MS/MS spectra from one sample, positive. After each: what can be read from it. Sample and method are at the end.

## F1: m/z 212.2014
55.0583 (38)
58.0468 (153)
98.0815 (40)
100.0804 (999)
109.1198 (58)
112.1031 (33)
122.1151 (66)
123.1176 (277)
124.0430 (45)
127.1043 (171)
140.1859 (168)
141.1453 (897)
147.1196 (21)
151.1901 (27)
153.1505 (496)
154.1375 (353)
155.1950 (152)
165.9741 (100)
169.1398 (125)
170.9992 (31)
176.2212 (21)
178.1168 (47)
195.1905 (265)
Ion formula probably C13H26NO+. Much of the strong signal is not assigned to this ion. Retention 32.0 min.

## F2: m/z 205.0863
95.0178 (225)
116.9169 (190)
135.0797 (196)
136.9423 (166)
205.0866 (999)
Ion formula probably C12H13O3+. A better scan would help confirm this. Retention 32.0 min.

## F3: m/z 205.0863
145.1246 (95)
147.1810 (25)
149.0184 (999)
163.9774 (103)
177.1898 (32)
Ion formula probably C12H13O3+. Much of the strong signal is not assigned to this ion. Retention 32.1 min.

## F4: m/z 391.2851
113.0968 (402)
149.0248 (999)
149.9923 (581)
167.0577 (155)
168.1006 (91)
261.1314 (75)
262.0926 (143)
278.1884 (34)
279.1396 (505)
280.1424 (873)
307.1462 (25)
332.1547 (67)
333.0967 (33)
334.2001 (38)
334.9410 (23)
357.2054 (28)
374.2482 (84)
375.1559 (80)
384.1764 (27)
Ion formula probably C24H39O4+. Much of the strong signal is not assigned to this ion. Retention 32.1 min.

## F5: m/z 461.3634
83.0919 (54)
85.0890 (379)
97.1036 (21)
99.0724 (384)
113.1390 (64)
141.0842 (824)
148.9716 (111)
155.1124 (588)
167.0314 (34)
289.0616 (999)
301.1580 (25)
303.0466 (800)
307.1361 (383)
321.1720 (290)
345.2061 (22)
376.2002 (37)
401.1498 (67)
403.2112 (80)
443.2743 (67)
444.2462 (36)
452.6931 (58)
Ion formula probably C29H49O4+. Another ion of the same compound would help confirm this. Much of the strong signal is not assigned to this ion. Retention 32.2 min.

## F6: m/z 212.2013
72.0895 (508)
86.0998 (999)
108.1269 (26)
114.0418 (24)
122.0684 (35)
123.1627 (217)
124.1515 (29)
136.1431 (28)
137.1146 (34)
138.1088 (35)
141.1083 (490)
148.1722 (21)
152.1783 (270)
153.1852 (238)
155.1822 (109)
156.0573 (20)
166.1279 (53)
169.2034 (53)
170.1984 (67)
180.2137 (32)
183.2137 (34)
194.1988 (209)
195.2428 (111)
Ion formula probably C13H26NO+. Much of the strong signal is not assigned to this ion. Retention 32.2 min.

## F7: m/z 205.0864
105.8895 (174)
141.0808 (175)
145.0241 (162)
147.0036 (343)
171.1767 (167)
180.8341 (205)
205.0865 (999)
Ion formula probably C12H13O3+. A better scan would help confirm this. Retention 32.2 min.

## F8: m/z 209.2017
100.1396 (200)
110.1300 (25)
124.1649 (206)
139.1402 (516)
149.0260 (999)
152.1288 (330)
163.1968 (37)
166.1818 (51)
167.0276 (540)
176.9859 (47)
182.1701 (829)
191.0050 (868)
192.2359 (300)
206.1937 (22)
Ion formula probably C13H25N2+. A better scan would help confirm this. Much of the strong signal is not assigned to this ion. Retention 32.3 min.

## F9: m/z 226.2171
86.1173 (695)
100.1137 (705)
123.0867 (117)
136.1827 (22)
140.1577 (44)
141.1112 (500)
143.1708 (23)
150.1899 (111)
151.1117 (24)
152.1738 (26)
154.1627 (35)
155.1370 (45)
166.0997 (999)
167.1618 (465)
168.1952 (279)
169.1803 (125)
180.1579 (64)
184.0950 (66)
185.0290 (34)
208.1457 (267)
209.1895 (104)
Ion formula probably C14H28NO+. A better scan would help confirm this. Much of the strong signal is not assigned to this ion. Retention 32.3 min.

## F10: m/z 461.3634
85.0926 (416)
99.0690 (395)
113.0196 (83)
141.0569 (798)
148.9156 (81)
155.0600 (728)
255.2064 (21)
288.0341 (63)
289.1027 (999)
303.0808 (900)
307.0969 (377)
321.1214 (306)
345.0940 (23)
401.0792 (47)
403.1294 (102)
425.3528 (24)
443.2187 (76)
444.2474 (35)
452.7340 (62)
Ion formula probably C29H49O4+. A better scan would help confirm this. Much of the strong signal is not assigned to this ion. Retention 32.4 min.

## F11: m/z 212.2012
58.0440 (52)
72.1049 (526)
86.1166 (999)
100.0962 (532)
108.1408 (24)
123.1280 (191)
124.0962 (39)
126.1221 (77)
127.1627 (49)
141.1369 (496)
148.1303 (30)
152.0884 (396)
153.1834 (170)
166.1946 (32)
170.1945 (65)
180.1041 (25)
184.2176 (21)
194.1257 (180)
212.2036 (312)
Ion formula probably C13H26NO+. Much of the strong signal is not assigned to this ion. Retention 32.4 min.

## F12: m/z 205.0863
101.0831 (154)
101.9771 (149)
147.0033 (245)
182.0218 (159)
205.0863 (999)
Ion formula probably C12H13O3+. A better scan would help confirm this. Retention 32.4 min.

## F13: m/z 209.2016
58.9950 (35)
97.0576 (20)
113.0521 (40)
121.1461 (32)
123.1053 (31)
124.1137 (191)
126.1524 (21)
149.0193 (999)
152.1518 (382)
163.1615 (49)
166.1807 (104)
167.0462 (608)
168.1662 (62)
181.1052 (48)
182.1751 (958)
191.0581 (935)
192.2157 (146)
Ion formula probably C13H25N2+. A better scan would help confirm this. Much of the strong signal is not assigned to this ion. Retention 32.5 min.

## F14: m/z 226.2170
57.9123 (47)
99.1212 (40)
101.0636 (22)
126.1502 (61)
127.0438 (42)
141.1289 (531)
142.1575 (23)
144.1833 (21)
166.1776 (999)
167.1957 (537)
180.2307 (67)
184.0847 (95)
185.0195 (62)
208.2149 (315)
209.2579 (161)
Ion formula probably C14H28NO+. A better scan would help confirm this. Much of the strong signal is not assigned to this ion. Retention 32.7 min.

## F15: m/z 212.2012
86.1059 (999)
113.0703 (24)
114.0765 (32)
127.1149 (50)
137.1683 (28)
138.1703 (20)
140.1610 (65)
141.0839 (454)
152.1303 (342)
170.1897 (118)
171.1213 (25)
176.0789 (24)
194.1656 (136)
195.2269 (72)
Ion formula probably C13H26NO+. A better scan would help confirm this. Much of the strong signal is not assigned to this ion. Retention 32.7 min.

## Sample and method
Organism or sample type: Homo sapiens
Instrument: LTQ Velos ETD
Material: cerebrospinal fluid
Clinical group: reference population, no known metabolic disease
Method: LC-MS/MS lipidomics, positive mode
Dataset: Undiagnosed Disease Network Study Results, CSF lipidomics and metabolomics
